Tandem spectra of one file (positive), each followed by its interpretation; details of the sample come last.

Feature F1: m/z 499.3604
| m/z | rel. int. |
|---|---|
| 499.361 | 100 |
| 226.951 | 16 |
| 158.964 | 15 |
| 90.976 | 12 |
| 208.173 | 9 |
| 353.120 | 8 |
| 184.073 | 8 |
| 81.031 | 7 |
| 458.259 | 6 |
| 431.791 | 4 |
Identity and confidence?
No annotation. tR 1320 s.

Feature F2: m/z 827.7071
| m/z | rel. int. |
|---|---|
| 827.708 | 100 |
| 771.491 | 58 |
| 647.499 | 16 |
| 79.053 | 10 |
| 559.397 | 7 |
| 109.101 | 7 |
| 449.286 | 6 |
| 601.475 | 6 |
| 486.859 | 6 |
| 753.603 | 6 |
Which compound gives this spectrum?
Small ions: 109.101 C8H13+. tR 1336 s.

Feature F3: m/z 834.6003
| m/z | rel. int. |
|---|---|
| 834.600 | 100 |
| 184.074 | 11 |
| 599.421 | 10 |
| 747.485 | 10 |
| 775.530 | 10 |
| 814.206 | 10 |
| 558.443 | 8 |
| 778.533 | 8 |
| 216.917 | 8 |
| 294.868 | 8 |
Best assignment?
C48H85NO8P+; most likely C48H84NO8P as [M+H]+. No structure assigned. tR 1337 s.

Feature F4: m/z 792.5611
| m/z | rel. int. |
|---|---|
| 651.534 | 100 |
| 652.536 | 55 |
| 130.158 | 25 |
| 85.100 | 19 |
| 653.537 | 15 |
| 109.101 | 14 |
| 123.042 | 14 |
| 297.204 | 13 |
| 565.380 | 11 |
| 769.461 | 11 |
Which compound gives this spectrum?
Small ions: 130.158 C8H20N+, 109.101 C8H13+. tR 1340 s.

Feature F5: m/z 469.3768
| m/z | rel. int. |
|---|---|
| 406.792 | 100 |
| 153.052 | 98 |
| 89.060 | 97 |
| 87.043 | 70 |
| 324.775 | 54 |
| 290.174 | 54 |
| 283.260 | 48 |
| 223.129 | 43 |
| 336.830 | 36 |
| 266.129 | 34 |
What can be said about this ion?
Small ions: 89.060 C4H9O2+, 87.043 C4H7O2+. Often a marker: 89.060 (polyethylene glycol unit); isomers are possible. tR 1345 s.

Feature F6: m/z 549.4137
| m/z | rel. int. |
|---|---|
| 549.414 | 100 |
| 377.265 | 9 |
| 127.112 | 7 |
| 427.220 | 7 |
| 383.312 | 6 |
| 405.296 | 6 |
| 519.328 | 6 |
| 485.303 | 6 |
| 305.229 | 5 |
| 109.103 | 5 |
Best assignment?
Small ions: 127.112 C8H15O+. tR 1347 s.

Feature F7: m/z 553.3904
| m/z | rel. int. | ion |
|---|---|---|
| 313.181 | 100 | C15H30NaO3S+ |
| 553.389 | 56 | C30H58NaO5S+ precursor |
| 314.183 | 20 |  |
| 315.178 | 8 |  |
| 117.092 | 7 |  |
| 133.084 | 6 |  |
| 348.875 | 5 |  |
| 507.399 | 5 |  |
| 403.786 | 5 |  |
| 478.322 | 5 |  |
Which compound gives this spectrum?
Tentative composition C30H58NaO5S+. tR 1347 s.
Chance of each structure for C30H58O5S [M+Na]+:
Didodecyl 3,3'-sulphinylbispropionate, CCCCCCCCCCCCOC(=O)CC[S+]([O-])CCC(=O)OCCCCCCCCCCCC: 0.37
something else: 0.63

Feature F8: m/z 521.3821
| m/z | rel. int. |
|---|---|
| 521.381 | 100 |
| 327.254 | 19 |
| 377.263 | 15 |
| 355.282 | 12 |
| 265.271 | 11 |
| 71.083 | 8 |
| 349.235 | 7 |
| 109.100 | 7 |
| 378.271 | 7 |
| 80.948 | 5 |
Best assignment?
Tentative composition C29H54NaO6+. This scan alone may not settle the call. tR 1350 s.

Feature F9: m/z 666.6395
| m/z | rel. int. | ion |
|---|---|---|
| 666.639 | 100 | C42H84NO4+ precursor |
| 311.294 | 80 | C20H39O2+ |
| 312.298 | 12 |  |
| 653.938 | 7 |  |
| 73.028 | 7 | C3H5O2+ |
| 327.252 | 6 | C19H35O4+ |
| 60.080 | 6 | C3H10N+ |
| 650.913 | 6 |  |
| 222.086 | 6 |  |
| 235.120 | 5 |  |
Which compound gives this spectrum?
Tentative composition C42H84NO4+. tR 1350 s.

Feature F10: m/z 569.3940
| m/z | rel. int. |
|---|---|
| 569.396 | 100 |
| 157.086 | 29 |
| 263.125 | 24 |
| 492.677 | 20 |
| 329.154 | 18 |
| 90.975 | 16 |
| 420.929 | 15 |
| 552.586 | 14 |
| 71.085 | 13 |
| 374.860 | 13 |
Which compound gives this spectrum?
Small ions: 157.086 C8H13O3+, 71.085 C5H11+. tR 1356 s.

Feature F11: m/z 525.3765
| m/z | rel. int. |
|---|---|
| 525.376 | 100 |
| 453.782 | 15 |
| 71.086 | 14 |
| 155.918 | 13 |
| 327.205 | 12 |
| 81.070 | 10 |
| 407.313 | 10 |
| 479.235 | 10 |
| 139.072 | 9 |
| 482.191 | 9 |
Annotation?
Small ions: 81.070 C6H9+, 71.086 C5H11+. tR 1359 s.

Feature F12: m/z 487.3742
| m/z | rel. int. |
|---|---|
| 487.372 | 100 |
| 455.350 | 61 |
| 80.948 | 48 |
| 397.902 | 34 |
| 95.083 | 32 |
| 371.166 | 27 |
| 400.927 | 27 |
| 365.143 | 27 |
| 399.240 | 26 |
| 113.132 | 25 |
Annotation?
Precursor loses CH4O to 455.350. Small ions: 113.132 C8H17+. tR 1367 s.

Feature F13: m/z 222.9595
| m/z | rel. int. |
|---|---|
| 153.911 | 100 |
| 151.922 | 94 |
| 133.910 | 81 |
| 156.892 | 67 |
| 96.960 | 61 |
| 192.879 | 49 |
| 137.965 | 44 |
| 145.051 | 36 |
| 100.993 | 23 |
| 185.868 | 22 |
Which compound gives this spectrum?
Likely inorganic or metal-containing ion. tR 1389 s.

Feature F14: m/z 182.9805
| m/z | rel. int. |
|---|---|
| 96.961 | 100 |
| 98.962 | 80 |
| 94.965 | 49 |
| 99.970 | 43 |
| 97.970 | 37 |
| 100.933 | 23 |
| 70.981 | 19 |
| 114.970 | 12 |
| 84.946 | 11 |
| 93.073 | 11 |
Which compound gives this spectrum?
Likely inorganic or metal-containing ion. tR 1391 s.

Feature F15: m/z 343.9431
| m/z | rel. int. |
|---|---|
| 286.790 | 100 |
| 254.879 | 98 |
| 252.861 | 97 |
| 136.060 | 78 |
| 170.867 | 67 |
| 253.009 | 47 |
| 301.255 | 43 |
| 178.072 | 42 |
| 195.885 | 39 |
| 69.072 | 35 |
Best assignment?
Likely inorganic or metal-containing ion. tR 1396 s.

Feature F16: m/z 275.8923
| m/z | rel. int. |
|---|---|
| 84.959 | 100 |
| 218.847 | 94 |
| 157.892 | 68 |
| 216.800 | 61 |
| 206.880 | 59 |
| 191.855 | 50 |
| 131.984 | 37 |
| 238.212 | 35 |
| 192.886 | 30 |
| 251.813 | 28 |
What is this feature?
Likely inorganic or metal-containing ion. tR 1399 s.

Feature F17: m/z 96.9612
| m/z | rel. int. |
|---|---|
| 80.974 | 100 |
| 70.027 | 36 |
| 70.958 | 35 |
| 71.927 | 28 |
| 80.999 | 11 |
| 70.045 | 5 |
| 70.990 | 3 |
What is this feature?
Likely inorganic or metal-containing ion. This scan alone may not settle the call. tR 1407 s.

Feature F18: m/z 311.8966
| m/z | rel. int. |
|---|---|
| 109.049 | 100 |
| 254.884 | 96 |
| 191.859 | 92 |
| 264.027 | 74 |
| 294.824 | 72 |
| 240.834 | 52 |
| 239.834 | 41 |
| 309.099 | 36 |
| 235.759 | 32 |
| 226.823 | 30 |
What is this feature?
Likely inorganic or metal-containing ion. tR 1410 s.

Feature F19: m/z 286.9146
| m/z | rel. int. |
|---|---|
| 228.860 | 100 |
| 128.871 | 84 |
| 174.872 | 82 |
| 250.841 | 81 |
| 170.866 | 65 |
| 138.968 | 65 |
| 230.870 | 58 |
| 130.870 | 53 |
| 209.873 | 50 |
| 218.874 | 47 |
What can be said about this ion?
Likely inorganic or metal-containing ion. tR 1427 s.

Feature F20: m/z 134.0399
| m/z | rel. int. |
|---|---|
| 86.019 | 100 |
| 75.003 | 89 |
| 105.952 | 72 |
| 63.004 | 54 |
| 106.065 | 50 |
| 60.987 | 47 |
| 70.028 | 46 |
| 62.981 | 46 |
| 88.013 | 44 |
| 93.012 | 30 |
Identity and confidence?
Unknown. tR 1431 s.

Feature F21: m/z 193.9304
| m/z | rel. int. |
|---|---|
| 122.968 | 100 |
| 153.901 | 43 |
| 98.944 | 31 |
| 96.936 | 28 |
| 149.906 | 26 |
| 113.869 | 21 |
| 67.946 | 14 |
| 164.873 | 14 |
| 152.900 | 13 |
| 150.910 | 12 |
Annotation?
Likely inorganic or metal-containing ion. tR 1434 s.

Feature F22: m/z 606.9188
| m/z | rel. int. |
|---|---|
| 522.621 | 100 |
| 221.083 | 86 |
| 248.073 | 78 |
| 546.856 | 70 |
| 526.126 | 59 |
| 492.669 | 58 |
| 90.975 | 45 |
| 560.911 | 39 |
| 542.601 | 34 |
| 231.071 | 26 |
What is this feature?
Likely inorganic or metal-containing ion. tR 1435 s.

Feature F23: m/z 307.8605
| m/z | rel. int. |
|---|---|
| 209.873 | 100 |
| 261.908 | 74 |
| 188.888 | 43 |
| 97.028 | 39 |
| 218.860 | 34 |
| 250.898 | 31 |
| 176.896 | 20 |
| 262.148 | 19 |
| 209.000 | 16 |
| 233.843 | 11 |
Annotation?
Likely inorganic or metal-containing ion. tR 1435 s.

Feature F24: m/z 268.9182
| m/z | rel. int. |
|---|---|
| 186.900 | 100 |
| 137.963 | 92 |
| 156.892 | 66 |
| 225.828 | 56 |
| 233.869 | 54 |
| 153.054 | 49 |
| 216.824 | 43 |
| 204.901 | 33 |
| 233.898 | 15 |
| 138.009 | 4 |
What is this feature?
Likely inorganic or metal-containing ion. tR 1437 s.

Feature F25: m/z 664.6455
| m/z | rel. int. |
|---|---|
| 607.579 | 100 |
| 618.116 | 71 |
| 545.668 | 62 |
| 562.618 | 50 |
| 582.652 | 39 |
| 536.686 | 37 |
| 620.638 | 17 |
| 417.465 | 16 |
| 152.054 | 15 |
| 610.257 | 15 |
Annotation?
Likely inorganic or metal-containing ion. tR 1438 s.

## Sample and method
Source: Homo sapiens
Acquired on: 6540 Q-TOF LC/MS
Preparation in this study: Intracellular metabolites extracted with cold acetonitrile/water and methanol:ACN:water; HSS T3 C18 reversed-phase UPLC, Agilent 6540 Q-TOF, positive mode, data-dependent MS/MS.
Sample: treatment: IL-12/IL-18 cytokines; time: 16 h; material: MAIT cells (CD161+ TCR Va7.2+), intracellular extract
Data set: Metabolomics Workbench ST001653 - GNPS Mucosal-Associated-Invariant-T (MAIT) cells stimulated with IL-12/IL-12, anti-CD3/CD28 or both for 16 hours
